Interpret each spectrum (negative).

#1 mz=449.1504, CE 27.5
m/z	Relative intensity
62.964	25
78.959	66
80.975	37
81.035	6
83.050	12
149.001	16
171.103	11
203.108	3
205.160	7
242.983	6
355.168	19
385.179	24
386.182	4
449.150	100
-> Ion formula probably C19H31O8P2-.
Peak formulas, by exact mass: 78.959 O3P-; 80.975 H2O3P-; 81.035 C5H5O-; 83.050 C5H7O-; 149.001 C4H6O4P-; 171.103 C9H15O3-; 203.108 C13H15O2-; 205.160 C14H21O-; 242.983 C5H9O7P2-; 355.168 C18H28O5P- loss of CH3O3P; 449.150 C19H31O8P2- precursor

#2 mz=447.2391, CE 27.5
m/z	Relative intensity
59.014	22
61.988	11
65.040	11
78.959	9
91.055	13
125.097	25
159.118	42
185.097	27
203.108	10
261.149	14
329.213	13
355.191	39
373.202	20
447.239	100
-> Ion formula probably C25H35O7-.
Peak formulas, by exact mass: 59.014 C2H3O2-; 65.040 C5H5-; 91.055 C7H7-; 125.097 C8H13O-; 159.118 C12H15-; 185.097 C13H13O-; 203.108 C13H15O2-; 329.213 C21H29O3-; 355.191 C22H27O4- loss of C3H8O3; 447.239 C25H35O7- precursor

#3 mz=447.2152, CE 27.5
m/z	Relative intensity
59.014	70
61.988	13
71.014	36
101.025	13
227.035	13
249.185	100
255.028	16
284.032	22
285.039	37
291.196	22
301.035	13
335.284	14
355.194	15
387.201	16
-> By mass alone: 101.025 C4H5O3-, 71.014 C3H3O2-, 59.014 C2H3O2-.

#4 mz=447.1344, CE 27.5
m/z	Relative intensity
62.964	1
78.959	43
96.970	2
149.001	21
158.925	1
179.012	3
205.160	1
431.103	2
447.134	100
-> Ion formula probably C19H29O8P2-.
Candidates for C19H30O8P2 [M-H]-, with the chance of each: CC(C)(C)c1ccc(OP2(=O)OCC3(COP(=O)(O)OC3)CO2)c(C(C)(C)C)c1 (47%); not listed (53%)
Peak formulas, by exact mass: 78.959 O3P-; 96.970 H2O4P-; 149.001 C4H6O4P-; 179.012 C5H8O5P-; 431.103 C18H25O8P2- loss of CH4; 447.134 C19H29O8P2- precursor

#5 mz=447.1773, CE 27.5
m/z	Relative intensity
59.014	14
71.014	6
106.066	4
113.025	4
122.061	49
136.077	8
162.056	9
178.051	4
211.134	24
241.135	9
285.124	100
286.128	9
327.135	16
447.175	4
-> Ion formula probably C22H27N2O8-.
Peak formulas, by exact mass: 59.014 C2H3O2-; 71.014 C3H3O2-; 106.066 C7H8N-; 122.061 C7H8NO-; 136.077 C8H10NO-; 162.056 C9H8NO2-; 178.051 C9H8NO3-; 211.134 C12H19O3-; 241.135 C15H17N2O-; 285.124 C16H17N2O3-; 327.135 C18H19N2O4-; 447.175 C22H27N2O8- precursor

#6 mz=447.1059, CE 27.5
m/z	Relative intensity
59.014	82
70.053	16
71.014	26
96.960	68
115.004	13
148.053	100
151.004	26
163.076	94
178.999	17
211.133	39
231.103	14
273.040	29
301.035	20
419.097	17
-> By mass alone: 115.004 C4H3O4-, 71.014 C3H3O2-, 59.014 C2H3O2-.

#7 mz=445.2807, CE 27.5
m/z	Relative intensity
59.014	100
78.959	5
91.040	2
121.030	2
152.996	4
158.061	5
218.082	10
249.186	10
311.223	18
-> Ion formula probably C23H41O8-.
Peak formulas, by exact mass: 59.014 C2H3O2-; 249.186 C16H25O2-; 311.223 C18H31O4-

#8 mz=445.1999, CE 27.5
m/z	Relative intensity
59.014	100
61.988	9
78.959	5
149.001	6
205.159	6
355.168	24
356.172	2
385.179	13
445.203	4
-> Mass differences fit C2H4O2 to 385.179. By mass alone: 59.014 C2H3O2-.

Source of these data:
Organism listed for the study: Raphanus sativus
Mass spectrometer: Q Exactive
Title: Reference metabolome of Raphanus sativus, several tissues, redundant spectra removed
